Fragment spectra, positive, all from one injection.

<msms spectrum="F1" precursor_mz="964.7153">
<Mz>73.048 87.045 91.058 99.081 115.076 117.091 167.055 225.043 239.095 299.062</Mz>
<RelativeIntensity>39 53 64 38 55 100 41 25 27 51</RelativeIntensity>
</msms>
Small ions: 117.091 C6H13O2+, 115.076 C6H11O2+, 99.081 C6H11O+, 87.045 C4H7O2+. tR 67.9 min.

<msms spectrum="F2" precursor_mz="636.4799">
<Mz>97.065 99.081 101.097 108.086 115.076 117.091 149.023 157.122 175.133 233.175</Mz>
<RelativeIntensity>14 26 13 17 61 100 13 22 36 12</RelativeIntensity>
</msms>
Small ions: 117.091 C6H13O2+, 115.076 C6H11O2+, 101.097 C6H13O+, 99.081 C6H11O+, 97.065 C6H9O+. tR 67.8 min.

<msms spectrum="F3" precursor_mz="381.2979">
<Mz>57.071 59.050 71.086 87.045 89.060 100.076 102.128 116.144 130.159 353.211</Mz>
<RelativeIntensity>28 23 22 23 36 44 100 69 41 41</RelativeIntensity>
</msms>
Small ions: 130.159 C8H20N+, 116.144 C7H18N+, 102.128 C6H16N+, 100.076 C5H10NO+, 89.060 C4H9O2+, 87.045 C4H7O2+, 71.086 C5H11+, 59.050 C3H7O+, 57.071 C4H9+. Often a marker: 89.060 (polyethylene glycol unit); isomers are possible. tR 67.9 min.

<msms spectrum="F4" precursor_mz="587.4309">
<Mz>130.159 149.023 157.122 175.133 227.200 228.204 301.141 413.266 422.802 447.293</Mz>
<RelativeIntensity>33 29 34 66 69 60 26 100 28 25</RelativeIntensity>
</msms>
Small ions: 130.159 C8H20N+. tR 67.9 min.

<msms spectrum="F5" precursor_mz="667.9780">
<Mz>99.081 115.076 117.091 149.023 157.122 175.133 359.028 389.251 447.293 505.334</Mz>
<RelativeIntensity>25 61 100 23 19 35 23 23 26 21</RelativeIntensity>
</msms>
Small ions: 117.091 C6H13O2+, 115.076 C6H11O2+, 99.081 C6H11O+. tR 67.9 min.

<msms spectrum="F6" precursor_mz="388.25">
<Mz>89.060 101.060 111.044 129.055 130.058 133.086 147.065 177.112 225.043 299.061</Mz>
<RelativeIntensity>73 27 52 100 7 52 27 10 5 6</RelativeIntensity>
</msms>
Small ions: 129.055 C6H9O3+, 111.044 C6H7O2+, 101.060 C5H9O2+, 89.060 C4H9O2+. Often a marker: 89.060 (polyethylene glycol unit); isomers are possible. tR 67.5 min.

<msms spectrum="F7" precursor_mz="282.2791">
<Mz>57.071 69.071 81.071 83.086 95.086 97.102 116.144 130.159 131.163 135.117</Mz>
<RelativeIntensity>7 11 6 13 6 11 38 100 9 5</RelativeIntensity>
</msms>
Small ions: 130.159 C8H20N+, 116.144 C7H18N+, 97.102 C7H13+, 95.086 C7H11+, 83.086 C6H11+, 81.071 C6H9+, 69.071 C5H9+. tR 67.4 min.

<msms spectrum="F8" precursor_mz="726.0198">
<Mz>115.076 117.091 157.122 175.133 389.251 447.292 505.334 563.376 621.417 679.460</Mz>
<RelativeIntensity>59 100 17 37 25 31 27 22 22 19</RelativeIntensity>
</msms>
Small ions: 117.091 C6H13O2+, 115.076 C6H11O2+. tR 67.9 min.

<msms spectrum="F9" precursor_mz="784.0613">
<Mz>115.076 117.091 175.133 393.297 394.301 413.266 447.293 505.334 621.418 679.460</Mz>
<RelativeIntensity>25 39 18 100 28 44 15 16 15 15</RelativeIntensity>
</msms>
Small ions: 117.091 C6H13O2+, 115.076 C6H11O2+. tR 67.6 min.

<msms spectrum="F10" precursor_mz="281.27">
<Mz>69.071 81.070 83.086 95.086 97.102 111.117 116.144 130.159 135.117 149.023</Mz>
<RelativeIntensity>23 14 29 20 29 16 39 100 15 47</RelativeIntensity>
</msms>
Small ions: 130.159 C8H20N+, 116.144 C7H18N+, 81.070 C6H9+, 69.071 C5H9+. tR 67.8 min.

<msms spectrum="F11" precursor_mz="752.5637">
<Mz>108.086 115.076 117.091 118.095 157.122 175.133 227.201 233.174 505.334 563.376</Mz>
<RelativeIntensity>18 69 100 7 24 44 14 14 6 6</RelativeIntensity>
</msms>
Small ions: 117.091 C6H13O2+, 115.076 C6H11O2+. tR 67.5 min.

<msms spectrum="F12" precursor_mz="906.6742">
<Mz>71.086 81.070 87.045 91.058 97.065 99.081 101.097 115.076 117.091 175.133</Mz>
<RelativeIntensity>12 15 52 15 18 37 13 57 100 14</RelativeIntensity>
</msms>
Small ions: 117.091 C6H13O2+, 115.076 C6H11O2+, 101.097 C6H13O+, 99.081 C6H11O+, 97.065 C6H9O+, 87.045 C4H7O2+, 81.070 C6H9+, 71.086 C5H11+. tR 67.9 min.

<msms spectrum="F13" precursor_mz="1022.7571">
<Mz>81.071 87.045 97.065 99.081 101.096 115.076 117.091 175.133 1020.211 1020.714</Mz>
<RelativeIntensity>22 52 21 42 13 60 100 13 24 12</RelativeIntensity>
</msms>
Small ions: 117.091 C6H13O2+, 115.076 C6H11O2+, 101.096 C6H13O+, 99.081 C6H11O+, 97.065 C6H9O+, 87.045 C4H7O2+, 81.071 C6H9+. tR 67.6 min.

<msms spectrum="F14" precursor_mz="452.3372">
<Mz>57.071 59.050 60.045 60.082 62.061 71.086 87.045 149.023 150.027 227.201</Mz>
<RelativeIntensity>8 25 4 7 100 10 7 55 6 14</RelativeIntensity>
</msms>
Small ions: 87.045 C4H7O2+, 71.086 C5H11+, 62.061 C2H8NO+, 60.082 C3H10N+, 59.050 C3H7O+. tR 67.7 min.

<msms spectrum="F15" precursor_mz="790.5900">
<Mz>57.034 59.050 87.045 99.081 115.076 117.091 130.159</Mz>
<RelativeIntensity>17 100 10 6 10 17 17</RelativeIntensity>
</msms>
Small ions: 130.159 C8H20N+, 117.091 C6H13O2+, 115.076 C6H11O2+, 99.081 C6H11O+, 87.045 C4H7O2+, 59.050 C3H7O+. tR 67.5 min.

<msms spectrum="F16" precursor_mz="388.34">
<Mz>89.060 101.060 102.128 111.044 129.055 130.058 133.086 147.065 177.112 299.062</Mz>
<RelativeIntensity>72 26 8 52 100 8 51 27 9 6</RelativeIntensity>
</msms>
Small ions: 129.055 C6H9O3+, 111.044 C6H7O2+, 102.128 C6H16N+, 101.060 C5H9O2+, 89.060 C4H9O2+. Often a marker: 89.060 (polyethylene glycol unit); isomers are possible. tR 67.8 min.

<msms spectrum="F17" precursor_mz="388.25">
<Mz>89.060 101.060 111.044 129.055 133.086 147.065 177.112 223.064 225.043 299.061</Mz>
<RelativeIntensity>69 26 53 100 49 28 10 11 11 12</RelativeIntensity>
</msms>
Small ions: 129.055 C6H9O3+, 111.044 C6H7O2+, 101.060 C5H9O2+, 89.060 C4H9O2+. Often a marker: 89.060 (polyethylene glycol unit); isomers are possible. tR 67.7 min.

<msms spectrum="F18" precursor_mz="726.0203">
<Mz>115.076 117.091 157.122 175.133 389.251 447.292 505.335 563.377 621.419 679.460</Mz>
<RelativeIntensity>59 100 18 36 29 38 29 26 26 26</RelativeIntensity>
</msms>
Small ions: 117.091 C6H13O2+, 115.076 C6H11O2+. tR 67.7 min.

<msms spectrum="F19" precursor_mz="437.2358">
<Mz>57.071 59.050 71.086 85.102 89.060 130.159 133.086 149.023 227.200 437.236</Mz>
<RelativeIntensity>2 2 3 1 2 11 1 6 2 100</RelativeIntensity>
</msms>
Small ions: 130.159 C8H20N+, 89.060 C4H9O2+, 85.102 C6H13+, 71.086 C5H11+, 59.050 C3H7O+. Often a marker: 89.060 (polyethylene glycol unit); isomers are possible. tR 67.9 min.

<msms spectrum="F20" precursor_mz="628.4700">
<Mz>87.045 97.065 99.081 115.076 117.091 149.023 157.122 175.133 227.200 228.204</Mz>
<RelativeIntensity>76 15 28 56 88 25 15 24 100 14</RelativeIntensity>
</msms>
Small ions: 117.091 C6H13O2+, 115.076 C6H11O2+, 99.081 C6H11O+, 97.065 C6H9O+, 87.045 C4H7O2+. tR 67.9 min.

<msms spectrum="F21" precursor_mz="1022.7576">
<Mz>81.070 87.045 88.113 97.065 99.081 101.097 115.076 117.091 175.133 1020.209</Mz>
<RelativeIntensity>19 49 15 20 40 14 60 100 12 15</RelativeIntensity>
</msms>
Small ions: 117.091 C6H13O2+, 115.076 C6H11O2+, 101.097 C6H13O+, 99.081 C6H11O+, 97.065 C6H9O+, 88.113 C5H14N+, 87.045 C4H7O2+, 81.070 C6H9+. tR 67.8 min.

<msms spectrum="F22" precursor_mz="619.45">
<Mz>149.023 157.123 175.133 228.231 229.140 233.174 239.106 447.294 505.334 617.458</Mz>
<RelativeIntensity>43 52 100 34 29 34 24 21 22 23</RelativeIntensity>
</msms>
Small ions: 157.123 C9H17O2+. tR 67.5 min.

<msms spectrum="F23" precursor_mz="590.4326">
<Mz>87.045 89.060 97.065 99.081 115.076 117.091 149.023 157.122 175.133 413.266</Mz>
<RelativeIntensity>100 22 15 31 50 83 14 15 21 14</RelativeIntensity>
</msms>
Small ions: 117.091 C6H13O2+, 115.076 C6H11O2+, 99.081 C6H11O+, 97.065 C6H9O+, 89.060 C4H9O2+, 87.045 C4H7O2+. Often a marker: 89.060 (polyethylene glycol unit); isomers are possible. tR 68.0 min.

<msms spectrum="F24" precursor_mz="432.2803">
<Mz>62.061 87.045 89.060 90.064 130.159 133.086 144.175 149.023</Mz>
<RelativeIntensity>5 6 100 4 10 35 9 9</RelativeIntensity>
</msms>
Small ions: 144.175 C9H22N+, 130.159 C8H20N+, 89.060 C4H9O2+, 87.045 C4H7O2+, 62.061 C2H8NO+. Often a marker: 89.060 (polyethylene glycol unit); isomers are possible. tR 67.6 min.

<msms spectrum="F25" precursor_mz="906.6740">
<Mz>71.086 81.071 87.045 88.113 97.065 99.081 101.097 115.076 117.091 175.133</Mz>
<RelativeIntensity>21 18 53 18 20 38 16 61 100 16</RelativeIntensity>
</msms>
Small ions: 117.091 C6H13O2+, 115.076 C6H11O2+, 101.097 C6H13O+, 99.081 C6H11O+, 97.065 C6H9O+, 88.113 C5H14N+, 87.045 C4H7O2+, 81.071 C6H9+, 71.086 C5H11+. tR 67.5 min.

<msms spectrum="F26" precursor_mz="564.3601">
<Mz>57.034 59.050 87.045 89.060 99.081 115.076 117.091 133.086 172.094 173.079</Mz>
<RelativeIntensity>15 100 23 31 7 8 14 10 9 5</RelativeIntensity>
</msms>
Small ions: 117.091 C6H13O2+, 115.076 C6H11O2+, 99.081 C6H11O+, 89.060 C4H9O2+, 87.045 C4H7O2+, 59.050 C3H7O+, 57.034 C3H5O+. Often a marker: 89.060 (polyethylene glycol unit); isomers are possible. tR 67.9 min.

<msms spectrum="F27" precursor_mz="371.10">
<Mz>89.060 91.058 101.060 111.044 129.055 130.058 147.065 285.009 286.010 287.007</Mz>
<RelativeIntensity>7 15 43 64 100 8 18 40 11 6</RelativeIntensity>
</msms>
Small ions: 129.055 C6H9O3+, 111.044 C6H7O2+, 101.060 C5H9O2+, 89.060 C4H9O2+. tR 67.8 min.

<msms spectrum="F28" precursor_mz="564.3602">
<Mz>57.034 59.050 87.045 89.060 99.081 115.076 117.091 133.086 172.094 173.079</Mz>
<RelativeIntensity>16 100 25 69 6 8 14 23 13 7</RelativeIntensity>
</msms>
Small ions: 117.091 C6H13O2+, 115.076 C6H11O2+, 99.081 C6H11O+, 89.060 C4H9O2+, 87.045 C4H7O2+, 59.050 C3H7O+. Often a marker: 89.060 (polyethylene glycol unit); isomers are possible. tR 67.7 min.

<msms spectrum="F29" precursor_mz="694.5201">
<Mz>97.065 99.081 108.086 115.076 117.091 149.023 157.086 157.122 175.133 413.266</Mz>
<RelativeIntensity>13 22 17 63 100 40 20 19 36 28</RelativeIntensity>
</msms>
Small ions: 117.091 C6H13O2+, 115.076 C6H11O2+, 99.081 C6H11O+, 97.065 C6H9O+. tR 67.8 min.

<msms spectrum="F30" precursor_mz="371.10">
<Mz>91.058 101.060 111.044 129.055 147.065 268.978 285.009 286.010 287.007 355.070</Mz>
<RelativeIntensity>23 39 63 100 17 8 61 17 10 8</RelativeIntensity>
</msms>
Small ions: 129.055 C6H9O3+, 111.044 C6H7O2+, 101.060 C5H9O2+. tR 67.4 min.

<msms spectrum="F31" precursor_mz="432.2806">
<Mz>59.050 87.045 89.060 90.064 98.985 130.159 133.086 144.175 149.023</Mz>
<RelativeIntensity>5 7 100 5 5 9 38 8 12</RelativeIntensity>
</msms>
Small ions: 144.175 C9H22N+, 130.159 C8H20N+, 89.060 C4H9O2+, 87.045 C4H7O2+, 59.050 C3H7O+. Often a marker: 89.060 (polyethylene glycol unit); isomers are possible. tR 67.4 min.

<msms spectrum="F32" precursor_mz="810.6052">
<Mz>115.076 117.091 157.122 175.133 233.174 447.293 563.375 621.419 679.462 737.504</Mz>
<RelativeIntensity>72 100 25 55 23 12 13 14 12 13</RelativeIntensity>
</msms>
Small ions: 117.091 C6H13O2+, 115.076 C6H11O2+. tR 67.8 min.

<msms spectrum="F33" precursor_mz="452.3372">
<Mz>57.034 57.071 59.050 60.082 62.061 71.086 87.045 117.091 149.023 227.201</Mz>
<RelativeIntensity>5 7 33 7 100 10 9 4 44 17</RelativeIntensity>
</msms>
Small ions: 87.045 C4H7O2+, 71.086 C5H11+, 62.061 C2H8NO+, 60.082 C3H10N+, 59.050 C3H7O+. tR 67.9 min.

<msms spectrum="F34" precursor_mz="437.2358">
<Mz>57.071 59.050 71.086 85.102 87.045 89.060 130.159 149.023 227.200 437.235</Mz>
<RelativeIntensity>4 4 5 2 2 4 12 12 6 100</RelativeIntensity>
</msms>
Small ions: 130.159 C8H20N+, 89.060 C4H9O2+, 87.045 C4H7O2+, 85.102 C6H13+, 71.086 C5H11+, 59.050 C3H7O+. Often a marker: 89.060 (polyethylene glycol unit); isomers are possible. tR 67.5 min.

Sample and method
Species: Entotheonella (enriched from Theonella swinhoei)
Mass spectrometer: Q Exactive
Data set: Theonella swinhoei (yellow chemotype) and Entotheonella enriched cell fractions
